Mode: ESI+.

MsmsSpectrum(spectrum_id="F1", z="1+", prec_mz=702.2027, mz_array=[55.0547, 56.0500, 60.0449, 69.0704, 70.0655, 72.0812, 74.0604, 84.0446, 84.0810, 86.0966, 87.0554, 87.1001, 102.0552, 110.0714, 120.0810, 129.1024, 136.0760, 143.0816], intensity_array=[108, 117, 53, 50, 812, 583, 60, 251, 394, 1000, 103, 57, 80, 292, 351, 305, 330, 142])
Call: Small ions: 143.0816 C6H11N2O2+, 136.0760 C8H10NO+, 120.0810 C8H10N+, 110.0714 C5H8N3+, 102.0552 C4H8NO2+, 87.0554 C3H7N2O+, 86.0966 C5H12N+, 84.0810 C5H10N+, 84.0446 C4H6NO+, 74.0604 C3H8NO+, 72.0812 C4H10N+, 70.0655 C4H8N+, 69.0704 C5H9+, 60.0449 C2H6NO+, 56.0500 C3H6N+, 55.0547 C4H7+. Commonly read as 136.0760 (tyrosine immonium), 120.0810 (phenylalanine immonium), 110.0714 (histidine immonium), though other structures fit. tR 4.7 min.

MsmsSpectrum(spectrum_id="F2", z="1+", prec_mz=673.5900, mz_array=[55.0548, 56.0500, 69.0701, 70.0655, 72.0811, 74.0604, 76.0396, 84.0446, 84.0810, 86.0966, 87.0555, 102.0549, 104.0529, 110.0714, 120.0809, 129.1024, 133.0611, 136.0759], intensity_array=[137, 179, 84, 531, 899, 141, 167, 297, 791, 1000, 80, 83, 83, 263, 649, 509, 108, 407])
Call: Formula candidates: C39H81N2O4S+, score 0.21. Small ions: 136.0759 C8H10NO+, 120.0809 C8H10N+, 110.0714 C5H8N3+, 102.0549 C4H8NO2+, 87.0555 C3H7N2O+, 86.0966 C5H12N+, 84.0810 C5H10N+, 84.0446 C4H6NO+, 76.0396 C2H6NO2+, 74.0604 C3H8NO+, 72.0811 C4H10N+, 70.0655 C4H8N+, 69.0701 C5H9+, 56.0500 C3H6N+, 55.0548 C4H7+. Commonly read as 136.0759 (tyrosine immonium), 120.0809 (phenylalanine immonium), 110.0714 (histidine immonium), though other structures fit. tR 4.6 min.

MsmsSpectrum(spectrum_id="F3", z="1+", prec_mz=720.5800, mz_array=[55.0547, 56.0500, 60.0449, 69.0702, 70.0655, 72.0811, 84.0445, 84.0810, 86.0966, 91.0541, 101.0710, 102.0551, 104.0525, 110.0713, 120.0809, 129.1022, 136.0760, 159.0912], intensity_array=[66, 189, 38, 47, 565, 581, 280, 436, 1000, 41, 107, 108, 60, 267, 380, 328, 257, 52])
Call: Small ions: 159.0912 C10H11N2+, 136.0760 C8H10NO+, 120.0809 C8H10N+, 110.0713 C5H8N3+, 102.0551 C4H8NO2+, 101.0710 C4H9N2O+, 86.0966 C5H12N+, 84.0810 C5H10N+, 84.0445 C4H6NO+, 72.0811 C4H10N+, 70.0655 C4H8N+, 56.0500 C3H6N+, 55.0547 C4H7+. Commonly read as 136.0760 (tyrosine immonium), 120.0809 (phenylalanine immonium), 110.0713 (histidine immonium), though other structures fit. tR 5.0 min.

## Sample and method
Organism or sample type: Mus musculus
Acquired on: Q Exactive
Material: caecum
Method: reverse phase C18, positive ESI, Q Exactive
Extract: methanol-water (1:1)
Study: ABX 3D Mouse Plates 1-16
Accession: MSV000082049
